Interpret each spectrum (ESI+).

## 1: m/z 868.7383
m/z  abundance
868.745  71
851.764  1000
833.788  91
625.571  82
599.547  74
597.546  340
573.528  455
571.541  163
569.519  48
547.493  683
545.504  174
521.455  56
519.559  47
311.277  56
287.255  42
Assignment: Fragment formulas: 597.546 C37H73O5+, 547.493 C32H67O6+. Ion formula probably C55H98NO6+. Likely class: Glycerolipids. Observed at 26.6 min.

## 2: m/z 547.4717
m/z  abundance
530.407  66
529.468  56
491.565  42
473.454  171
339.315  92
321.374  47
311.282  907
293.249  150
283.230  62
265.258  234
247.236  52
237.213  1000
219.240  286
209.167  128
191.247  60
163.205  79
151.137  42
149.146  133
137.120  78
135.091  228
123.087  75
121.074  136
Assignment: Ion formula probably C35H63O4+. A better scan would help confirm this. Much of the strong signal is not assigned to this ion. Observed at 26.7 min.

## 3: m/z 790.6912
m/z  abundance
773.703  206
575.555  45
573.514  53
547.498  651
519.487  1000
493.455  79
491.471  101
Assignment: Ion formula probably C49H92NO6+. Observed at 26.1 min.

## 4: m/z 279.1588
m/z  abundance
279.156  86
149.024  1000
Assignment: Ion C16H23O4+, likely [M+H]+ of C16H22O4; structure open. Likely class: Benzene and substituted derivatives. Observed at 26.4 min.
Ranked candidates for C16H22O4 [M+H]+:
Dibutyl phthalate, CCCCOC(=O)c1ccccc1C(=O)OCCCC (0.29)
Diisobutyl phthalate, CC(C)COC(=O)c1ccccc1C(=O)OCC(C)C (0.08)
Octyl hydrogen phthalate, CCCCCCCCOC(=O)c1ccccc1C(=O)O (0.07)
other (0.56)

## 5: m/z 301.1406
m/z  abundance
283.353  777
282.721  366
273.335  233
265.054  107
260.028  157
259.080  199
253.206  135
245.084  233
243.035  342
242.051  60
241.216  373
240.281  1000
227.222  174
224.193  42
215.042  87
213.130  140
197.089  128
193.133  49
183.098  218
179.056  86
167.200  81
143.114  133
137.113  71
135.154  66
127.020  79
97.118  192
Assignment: Ion formula probably C16H22NaO4+. A better scan would help confirm this. Much of the strong signal is not assigned to this ion. Observed at 26.3 min.

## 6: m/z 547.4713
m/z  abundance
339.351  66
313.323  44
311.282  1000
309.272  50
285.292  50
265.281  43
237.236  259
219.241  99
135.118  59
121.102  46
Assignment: Ion formula probably C35H63O4+. A better scan would help confirm this. Much of the strong signal is not assigned to this ion. Observed at 26.9 min.

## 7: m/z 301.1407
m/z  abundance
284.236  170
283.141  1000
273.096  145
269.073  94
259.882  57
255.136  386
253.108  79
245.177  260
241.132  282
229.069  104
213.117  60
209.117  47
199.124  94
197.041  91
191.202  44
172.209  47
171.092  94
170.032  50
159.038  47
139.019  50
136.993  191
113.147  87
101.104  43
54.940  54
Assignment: Mass differences fit CH2O2 to 255.136. Ion formula probably C16H22NaO4+. A better scan would help confirm this. Observed at 26.5 min.

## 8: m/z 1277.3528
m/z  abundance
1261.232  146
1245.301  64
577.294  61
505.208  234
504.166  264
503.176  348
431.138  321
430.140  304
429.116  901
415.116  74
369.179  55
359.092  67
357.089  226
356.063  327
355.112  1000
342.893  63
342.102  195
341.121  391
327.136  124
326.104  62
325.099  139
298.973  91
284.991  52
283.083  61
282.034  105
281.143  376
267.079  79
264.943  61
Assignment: Reads as siloxane background ion. A better scan would help confirm this. Observed at 26.2 min.

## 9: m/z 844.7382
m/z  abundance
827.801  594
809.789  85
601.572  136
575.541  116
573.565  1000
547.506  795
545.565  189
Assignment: Fragments: 575.541 C38H71O3+, 545.565 C38H73O+. Ion formula probably C53H98NO6+. Observed at 26.8 min.

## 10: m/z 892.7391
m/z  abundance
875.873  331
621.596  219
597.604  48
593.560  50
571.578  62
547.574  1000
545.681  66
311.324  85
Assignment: Ion formula probably C57H98NO6+. A better scan would help confirm this. Observed at 26.4 min.

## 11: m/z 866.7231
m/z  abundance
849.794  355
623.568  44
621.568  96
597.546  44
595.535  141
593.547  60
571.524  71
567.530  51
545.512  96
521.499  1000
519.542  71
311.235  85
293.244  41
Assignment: Ion formula probably C55H96NO6+. A better scan would help confirm this. Observed at 26.4 min.

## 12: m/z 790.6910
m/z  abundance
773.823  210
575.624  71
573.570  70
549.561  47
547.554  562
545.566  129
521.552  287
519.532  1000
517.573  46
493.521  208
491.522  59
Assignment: The ion is C49H92NO6+. A better scan would help confirm this. Observed at 26.3 min.

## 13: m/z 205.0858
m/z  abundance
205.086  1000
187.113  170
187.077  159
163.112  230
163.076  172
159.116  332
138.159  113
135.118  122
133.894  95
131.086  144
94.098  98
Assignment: Mass differences fit H2O to 187.077, C2H2O to 163.076, C2H2O3 to 131.086. Main product ions: 163.076 C10H11O2+, 131.086 C10H11+. Ion formula probably C12H13O3+. Observed at 26.1 min.

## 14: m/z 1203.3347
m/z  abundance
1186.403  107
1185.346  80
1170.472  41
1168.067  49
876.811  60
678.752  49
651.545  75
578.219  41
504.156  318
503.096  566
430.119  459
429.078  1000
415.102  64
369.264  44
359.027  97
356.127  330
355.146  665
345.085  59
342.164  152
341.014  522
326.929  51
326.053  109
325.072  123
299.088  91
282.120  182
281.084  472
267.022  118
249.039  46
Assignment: Reads as siloxane background ion. A better scan would help confirm this. Observed at 26.1 min.

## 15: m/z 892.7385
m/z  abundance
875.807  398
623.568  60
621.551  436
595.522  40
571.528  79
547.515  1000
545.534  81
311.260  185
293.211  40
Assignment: The ion is C57H98NO6+. A better scan would help confirm this. Observed at 26.6 min.

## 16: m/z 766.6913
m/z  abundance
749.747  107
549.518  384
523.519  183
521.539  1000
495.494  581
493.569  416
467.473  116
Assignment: Ion formula probably C47H92NO6+. Observed at 26.7 min.

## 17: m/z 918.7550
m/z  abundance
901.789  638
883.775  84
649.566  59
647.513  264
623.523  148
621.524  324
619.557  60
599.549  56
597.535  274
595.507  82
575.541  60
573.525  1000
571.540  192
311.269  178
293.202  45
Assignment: Main product ions: 623.523 C38H71O6+, 621.524 C42H69O3+, 575.541 C38H71O3+, 573.525 C38H69O3+. Ion formula probably C59H100NO6+. Likely class: Glycerolipids. Observed at 26.7 min.

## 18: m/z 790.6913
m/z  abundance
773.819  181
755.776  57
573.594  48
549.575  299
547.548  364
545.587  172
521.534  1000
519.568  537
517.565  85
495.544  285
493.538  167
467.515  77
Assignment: The ion is C49H92NO6+. A better scan would help confirm this. Observed at 26.5 min.

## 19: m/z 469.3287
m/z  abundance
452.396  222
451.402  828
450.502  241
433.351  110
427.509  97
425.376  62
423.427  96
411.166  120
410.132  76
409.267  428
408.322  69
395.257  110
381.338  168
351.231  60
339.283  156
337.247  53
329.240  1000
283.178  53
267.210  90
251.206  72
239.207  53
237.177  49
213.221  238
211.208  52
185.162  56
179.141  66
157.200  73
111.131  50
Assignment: Ion formula probably C28H46NaO4+. Another ion of the same compound would help confirm this. Observed at 26.4 min.

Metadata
Sample origin: Homo sapiens
Mass spectrometer: LTQ Orbitrap Velos
Preparation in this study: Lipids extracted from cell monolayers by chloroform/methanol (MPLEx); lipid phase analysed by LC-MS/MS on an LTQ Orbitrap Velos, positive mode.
Extract: chloroform/methanol lipid phase (MPLEx)
Material: hepatocarcinoma cell line cells
Treatment: Ebola virus infection
Time: 0 h
Method: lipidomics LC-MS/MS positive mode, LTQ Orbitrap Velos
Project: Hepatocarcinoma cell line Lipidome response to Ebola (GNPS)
Tags: omics, lipidomics, Ebola
